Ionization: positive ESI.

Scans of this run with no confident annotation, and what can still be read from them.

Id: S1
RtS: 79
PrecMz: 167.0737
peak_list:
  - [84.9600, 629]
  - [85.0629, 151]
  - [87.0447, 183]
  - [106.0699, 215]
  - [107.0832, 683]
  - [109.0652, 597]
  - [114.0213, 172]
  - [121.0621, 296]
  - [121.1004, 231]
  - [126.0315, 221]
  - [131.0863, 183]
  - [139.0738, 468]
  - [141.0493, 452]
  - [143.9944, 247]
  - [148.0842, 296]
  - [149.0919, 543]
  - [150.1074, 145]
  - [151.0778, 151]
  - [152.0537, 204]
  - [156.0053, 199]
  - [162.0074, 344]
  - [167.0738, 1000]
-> Best ion formula, uncertain: C6H15O3S+. This spectrum alone may not be enough to confirm it. Much of the strong signal is not assigned to this ion.

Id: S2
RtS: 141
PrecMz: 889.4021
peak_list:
  - [167.1095, 53]
  - [175.0735, 50]
  - [181.0500, 63, "C9H9O4+"]
  - [185.0974, 47]
  - [193.0759, 44]
  - [201.1286, 49]
  - [217.1225, 71, "C14H17O2+"]
  - [247.1333, 139, "C15H19O3+"]
  - [248.1331, 57]
  - [265.1430, 1000, "C15H21O4+"]
  - [266.1476, 130]
  - [267.1487, 44]
  - [283.1614, 63]
  - [432.1142, 46]
  - [445.2052, 363, "C21H33O10+"]
  - [446.2066, 125]
  - [448.2187, 41]
  - [462.2379, 55]
  - [467.1893, 45, "C23H31O10+"]
  - [596.2617, 45]
  - [609.1718, 66]
-> [2M+H]+ of C21H32O10; a weak lead is dihydrophaseic acid 4-O-glucoside, CC(C=CC1(O)C2(C)COC1(C)CC(OC1OC(CO)C(O)C(O)C1O)C2)=CC(=O)O or something close to it. Another ion of the same compound would help confirm this. (p = 0.52)

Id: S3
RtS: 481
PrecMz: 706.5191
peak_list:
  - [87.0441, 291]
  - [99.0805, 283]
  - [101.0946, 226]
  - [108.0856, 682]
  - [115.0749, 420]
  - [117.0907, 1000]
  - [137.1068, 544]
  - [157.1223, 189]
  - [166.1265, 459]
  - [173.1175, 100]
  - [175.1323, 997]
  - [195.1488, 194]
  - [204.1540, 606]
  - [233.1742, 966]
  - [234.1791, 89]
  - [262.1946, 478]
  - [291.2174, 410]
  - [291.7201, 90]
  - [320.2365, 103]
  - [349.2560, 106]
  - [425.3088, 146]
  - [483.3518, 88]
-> Low-mass fragments fit 173.1175 C9H17O3+, 157.1223 C9H17O2+, 137.1068 C8H13N2+, 117.0907 C6H13O2+, 115.0749 C6H11O2+, 99.0805 C6H11O+, 87.0441 C4H7O2+. No confident formula. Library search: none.

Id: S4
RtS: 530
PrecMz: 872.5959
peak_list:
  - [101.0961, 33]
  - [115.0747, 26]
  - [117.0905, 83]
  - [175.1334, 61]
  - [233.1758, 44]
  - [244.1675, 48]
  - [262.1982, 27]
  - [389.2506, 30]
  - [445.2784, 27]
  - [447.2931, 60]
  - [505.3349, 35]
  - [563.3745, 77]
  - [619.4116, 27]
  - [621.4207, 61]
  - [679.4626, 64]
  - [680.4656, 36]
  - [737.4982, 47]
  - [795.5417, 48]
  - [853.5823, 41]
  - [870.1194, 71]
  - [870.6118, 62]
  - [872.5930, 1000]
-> Low-mass fragments fit 101.0961 C6H13O+. No confident formula. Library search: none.

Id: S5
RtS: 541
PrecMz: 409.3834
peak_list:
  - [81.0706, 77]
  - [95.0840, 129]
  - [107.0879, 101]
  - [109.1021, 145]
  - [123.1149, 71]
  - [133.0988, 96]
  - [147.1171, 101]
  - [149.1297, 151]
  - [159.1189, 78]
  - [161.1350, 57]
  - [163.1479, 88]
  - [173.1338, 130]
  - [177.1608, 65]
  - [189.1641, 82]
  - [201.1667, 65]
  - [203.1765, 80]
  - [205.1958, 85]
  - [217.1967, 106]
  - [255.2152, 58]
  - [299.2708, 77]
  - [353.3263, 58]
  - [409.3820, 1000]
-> Ion formula C30H49+; adduct and structure open. This scan alone may not settle the call.

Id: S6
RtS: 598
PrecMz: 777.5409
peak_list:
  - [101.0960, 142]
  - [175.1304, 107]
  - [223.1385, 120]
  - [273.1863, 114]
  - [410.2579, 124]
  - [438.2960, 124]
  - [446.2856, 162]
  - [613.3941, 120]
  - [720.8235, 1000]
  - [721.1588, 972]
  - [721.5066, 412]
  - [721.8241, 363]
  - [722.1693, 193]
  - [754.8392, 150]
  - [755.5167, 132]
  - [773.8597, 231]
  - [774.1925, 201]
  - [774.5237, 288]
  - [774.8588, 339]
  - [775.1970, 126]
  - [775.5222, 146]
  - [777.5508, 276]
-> Low-mass fragments fit 101.0960 C6H13O+. No confident formula. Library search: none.

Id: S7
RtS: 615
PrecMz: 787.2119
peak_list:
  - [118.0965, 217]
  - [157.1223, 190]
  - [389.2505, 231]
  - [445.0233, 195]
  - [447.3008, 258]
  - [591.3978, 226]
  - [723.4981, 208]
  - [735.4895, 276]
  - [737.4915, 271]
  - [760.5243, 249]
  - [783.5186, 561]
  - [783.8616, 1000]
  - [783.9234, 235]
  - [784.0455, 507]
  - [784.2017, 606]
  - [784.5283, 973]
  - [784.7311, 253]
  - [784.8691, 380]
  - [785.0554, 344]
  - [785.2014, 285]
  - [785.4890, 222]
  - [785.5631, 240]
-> Low-mass fragments fit 157.1223 C9H17O2+, 118.0965 C4H12N3O+. No confident formula. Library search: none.

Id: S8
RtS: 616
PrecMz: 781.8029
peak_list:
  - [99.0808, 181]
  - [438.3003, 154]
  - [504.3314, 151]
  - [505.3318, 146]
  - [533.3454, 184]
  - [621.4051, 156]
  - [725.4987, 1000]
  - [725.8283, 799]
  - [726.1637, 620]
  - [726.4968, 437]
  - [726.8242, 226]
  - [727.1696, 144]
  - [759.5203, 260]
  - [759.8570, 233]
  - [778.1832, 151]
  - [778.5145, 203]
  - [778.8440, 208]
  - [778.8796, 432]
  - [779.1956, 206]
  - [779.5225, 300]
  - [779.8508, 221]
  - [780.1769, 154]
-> Low-mass fragments fit 99.0808 C6H11O+. No confident formula. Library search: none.
